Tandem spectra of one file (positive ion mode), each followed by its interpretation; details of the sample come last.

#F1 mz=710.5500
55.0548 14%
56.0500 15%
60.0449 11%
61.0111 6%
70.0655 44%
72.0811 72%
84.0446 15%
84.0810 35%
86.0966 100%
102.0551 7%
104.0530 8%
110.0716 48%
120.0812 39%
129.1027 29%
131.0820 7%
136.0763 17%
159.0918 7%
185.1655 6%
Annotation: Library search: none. No formula scored well. Low-mass fragments fit 159.0918 C10H11N2+, 136.0763 C8H10NO+, 131.0820 C5H11N2O2+, 129.1027 C6H13N2O+, 120.0812 C8H10N+, 110.0716 C5H8N3+, 102.0551 C4H8NO2+, 86.0966 C5H12N+, 84.0810 C5H10N+, 84.0446 C4H6NO+, 72.0811 C4H10N+, 70.0655 C4H8N+, 60.0449 C2H6NO+, 56.0500 C3H6N+, 55.0548 C4H7+. Commonly read as 136.0763 (tyrosine immonium), 120.0812 (phenylalanine immonium), 110.0716 (histidine immonium), though other structures fit. Elutes at 250 s.

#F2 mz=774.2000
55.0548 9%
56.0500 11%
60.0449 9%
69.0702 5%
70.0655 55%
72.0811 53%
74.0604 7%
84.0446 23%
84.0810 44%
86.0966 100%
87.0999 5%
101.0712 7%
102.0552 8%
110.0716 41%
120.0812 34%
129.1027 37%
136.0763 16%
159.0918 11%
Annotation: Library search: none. No formula scored well. Low-mass fragments fit 159.0918 C10H11N2+, 136.0763 C8H10NO+, 129.1027 C6H13N2O+, 120.0812 C8H10N+, 110.0716 C5H8N3+, 102.0552 C4H8NO2+, 101.0712 C4H9N2O+, 86.0966 C5H12N+, 84.0810 C5H10N+, 84.0446 C4H6NO+, 74.0604 C3H8NO+, 72.0811 C4H10N+, 70.0655 C4H8N+, 69.0702 C5H9+, 60.0449 C2H6NO+, 56.0500 C3H6N+, 55.0548 C4H7+. Commonly read as 136.0763 (tyrosine immonium), 120.0812 (phenylalanine immonium), 110.0716 (histidine immonium), though other structures fit. Elutes at 252 s.

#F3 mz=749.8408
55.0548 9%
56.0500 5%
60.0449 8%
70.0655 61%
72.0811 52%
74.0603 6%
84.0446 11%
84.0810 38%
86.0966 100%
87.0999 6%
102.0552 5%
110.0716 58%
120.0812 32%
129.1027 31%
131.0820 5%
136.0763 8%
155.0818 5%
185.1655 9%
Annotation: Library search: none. No formula scored well. Low-mass fragments fit 155.0818 C7H11N2O2+, 136.0763 C8H10NO+, 131.0820 C5H11N2O2+, 129.1027 C6H13N2O+, 120.0812 C8H10N+, 110.0716 C5H8N3+, 86.0966 C5H12N+, 84.0810 C5H10N+, 84.0446 C4H6NO+, 74.0603 C3H8NO+, 72.0811 C4H10N+, 70.0655 C4H8N+, 60.0449 C2H6NO+, 56.0500 C3H6N+, 55.0548 C4H7+. Commonly read as 120.0812 (phenylalanine immonium), 110.0716 (histidine immonium), 86.0966 (leucine or isoleucine immonium), though other structures fit. Elutes at 273 s.

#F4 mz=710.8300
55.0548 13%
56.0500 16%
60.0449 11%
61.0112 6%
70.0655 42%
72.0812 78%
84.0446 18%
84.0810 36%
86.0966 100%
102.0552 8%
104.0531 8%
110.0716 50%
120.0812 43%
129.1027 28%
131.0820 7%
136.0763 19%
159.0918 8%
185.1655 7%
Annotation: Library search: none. No formula scored well. Low-mass fragments fit 159.0918 C10H11N2+, 136.0763 C8H10NO+, 131.0820 C5H11N2O2+, 129.1027 C6H13N2O+, 120.0812 C8H10N+, 110.0716 C5H8N3+, 102.0552 C4H8NO2+, 86.0966 C5H12N+, 84.0810 C5H10N+, 84.0446 C4H6NO+, 72.0812 C4H10N+, 70.0655 C4H8N+, 60.0449 C2H6NO+, 56.0500 C3H6N+, 55.0548 C4H7+. Commonly read as 136.0763 (tyrosine immonium), 120.0812 (phenylalanine immonium), 110.0716 (histidine immonium), though other structures fit. Elutes at 277 s.

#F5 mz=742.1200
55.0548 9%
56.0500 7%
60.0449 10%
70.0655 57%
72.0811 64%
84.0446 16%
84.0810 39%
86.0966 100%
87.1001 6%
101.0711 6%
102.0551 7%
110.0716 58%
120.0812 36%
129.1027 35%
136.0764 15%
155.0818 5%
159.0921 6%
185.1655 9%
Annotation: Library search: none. No formula scored well. Low-mass fragments fit 159.0921 C10H11N2+, 155.0818 C7H11N2O2+, 136.0764 C8H10NO+, 129.1027 C6H13N2O+, 120.0812 C8H10N+, 110.0716 C5H8N3+, 102.0551 C4H8NO2+, 101.0711 C4H9N2O+, 86.0966 C5H12N+, 84.0810 C5H10N+, 84.0446 C4H6NO+, 72.0811 C4H10N+, 70.0655 C4H8N+, 60.0449 C2H6NO+, 56.0500 C3H6N+, 55.0548 C4H7+. Commonly read as 120.0812 (phenylalanine immonium), 110.0716 (histidine immonium), 84.0810 (lysine or pipecolate immonium), though other structures fit. Elutes at 279 s.

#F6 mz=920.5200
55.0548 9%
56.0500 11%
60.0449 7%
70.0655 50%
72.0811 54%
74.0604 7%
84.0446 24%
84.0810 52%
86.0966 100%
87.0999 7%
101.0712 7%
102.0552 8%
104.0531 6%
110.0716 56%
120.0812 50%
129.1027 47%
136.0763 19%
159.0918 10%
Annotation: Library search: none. No formula scored well. Low-mass fragments fit 159.0918 C10H11N2+, 136.0763 C8H10NO+, 129.1027 C6H13N2O+, 120.0812 C8H10N+, 110.0716 C5H8N3+, 102.0552 C4H8NO2+, 101.0712 C4H9N2O+, 86.0966 C5H12N+, 84.0810 C5H10N+, 84.0446 C4H6NO+, 74.0604 C3H8NO+, 72.0811 C4H10N+, 70.0655 C4H8N+, 60.0449 C2H6NO+, 56.0500 C3H6N+, 55.0548 C4H7+. Commonly read as 136.0763 (tyrosine immonium), 120.0812 (phenylalanine immonium), 110.0716 (histidine immonium), though other structures fit. Elutes at 281 s.

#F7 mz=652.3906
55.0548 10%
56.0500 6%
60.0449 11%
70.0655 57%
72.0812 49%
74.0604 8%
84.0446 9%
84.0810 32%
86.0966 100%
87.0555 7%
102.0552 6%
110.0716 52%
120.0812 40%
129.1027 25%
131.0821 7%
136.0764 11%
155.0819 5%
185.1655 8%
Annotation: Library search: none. No formula scored well. Low-mass fragments fit 136.0764 C8H10NO+, 131.0821 C5H11N2O2+, 129.1027 C6H13N2O+, 120.0812 C8H10N+, 110.0716 C5H8N3+, 102.0552 C4H8NO2+, 87.0555 C3H7N2O+, 86.0966 C5H12N+, 84.0810 C5H10N+, 84.0446 C4H6NO+, 74.0604 C3H8NO+, 72.0812 C4H10N+, 70.0655 C4H8N+, 60.0449 C2H6NO+, 56.0500 C3H6N+, 55.0548 C4H7+. Commonly read as 120.0812 (phenylalanine immonium), 110.0716 (histidine immonium), 86.0966 (leucine or isoleucine immonium), though other structures fit. Elutes at 281 s.

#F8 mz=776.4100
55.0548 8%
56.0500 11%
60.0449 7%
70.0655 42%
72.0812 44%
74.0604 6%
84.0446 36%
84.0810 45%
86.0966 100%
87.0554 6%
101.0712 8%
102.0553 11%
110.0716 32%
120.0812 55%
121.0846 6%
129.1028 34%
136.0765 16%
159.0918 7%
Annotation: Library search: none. No formula scored well. Low-mass fragments fit 159.0918 C10H11N2+, 136.0765 C8H10NO+, 129.1028 C6H13N2O+, 120.0812 C8H10N+, 110.0716 C5H8N3+, 102.0553 C4H8NO2+, 101.0712 C4H9N2O+, 87.0554 C3H7N2O+, 86.0966 C5H12N+, 84.0810 C5H10N+, 84.0446 C4H6NO+, 74.0604 C3H8NO+, 72.0812 C4H10N+, 70.0655 C4H8N+, 60.0449 C2H6NO+, 56.0500 C3H6N+, 55.0548 C4H7+. Commonly read as 136.0765 (tyrosine immonium), 120.0812 (phenylalanine immonium), 110.0716 (histidine immonium), though other structures fit. Elutes at 283 s.

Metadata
Sample origin: Mus musculus
Mass spectrometer: Q Exactive
Study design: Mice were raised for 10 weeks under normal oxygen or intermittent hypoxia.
Material: pulmonary artery
Title: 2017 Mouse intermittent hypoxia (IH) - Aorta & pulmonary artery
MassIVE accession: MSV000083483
